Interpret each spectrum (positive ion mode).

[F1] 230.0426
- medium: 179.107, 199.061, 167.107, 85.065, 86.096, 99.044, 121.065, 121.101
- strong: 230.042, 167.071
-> Tentative composition C10H9NNaO4+. Another ion of the same compound would help confirm this. Some main peaks are unassigned, so the spectrum may be mixed. tR 108 s.

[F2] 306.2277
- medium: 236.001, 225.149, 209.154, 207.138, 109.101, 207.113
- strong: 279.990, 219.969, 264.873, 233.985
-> Ion formula C15H32NO5+; adduct and structure open. This scan alone may not settle the call. tR 107 s.

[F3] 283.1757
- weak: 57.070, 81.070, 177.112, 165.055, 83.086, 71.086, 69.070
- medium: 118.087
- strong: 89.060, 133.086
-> [M+H]+ of C12H26O7, probably Hexaethylene glycol, OCCOCCOCCOCCOCCOCCO. tR 106 s.
Candidates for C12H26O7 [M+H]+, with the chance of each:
- Hexaethylene glycol, OCCOCCOCCOCCOCCOCCO: 0.79
- not listed: 0.21

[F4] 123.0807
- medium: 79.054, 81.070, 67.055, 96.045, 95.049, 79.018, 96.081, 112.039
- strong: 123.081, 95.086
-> Ion C8H11O+, likely [M+H]+ of C8H10O; structure open. tR 110 s.

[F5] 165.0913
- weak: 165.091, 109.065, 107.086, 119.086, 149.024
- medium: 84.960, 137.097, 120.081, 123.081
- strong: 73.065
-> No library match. Candidate ion formulas, none certain: C10H13O2+ 0.88. Neutral losses: CO to 137.097, C2H2O to 123.081. By mass alone: 137.097 C9H13O+, 73.065 C4H9O+. tR 113 s.

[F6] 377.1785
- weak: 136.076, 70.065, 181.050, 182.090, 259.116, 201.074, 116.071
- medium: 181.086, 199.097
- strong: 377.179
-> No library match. No confident formula. By mass alone: 136.076 C8H10NO+, 116.071 C5H10NO2+, 70.065 C4H8N+. tR 104 s.

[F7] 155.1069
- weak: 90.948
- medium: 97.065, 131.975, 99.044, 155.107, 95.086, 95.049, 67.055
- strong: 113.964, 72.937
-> Ion formula C9H15O2+; adduct and structure open. Possibly formed in the source. Some main peaks are unassigned, so the spectrum may be mixed. tR 109 s.

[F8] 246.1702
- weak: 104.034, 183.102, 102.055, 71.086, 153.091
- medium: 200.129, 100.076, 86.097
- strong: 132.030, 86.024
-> Tentative composition C12H24NO4+. tR 114 s.

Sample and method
Species: Homo sapiens
Acquired on: Q Exactive
Study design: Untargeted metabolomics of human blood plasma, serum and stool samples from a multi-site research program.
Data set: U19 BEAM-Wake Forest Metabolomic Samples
Tags: Serum, Plasma, Fecal
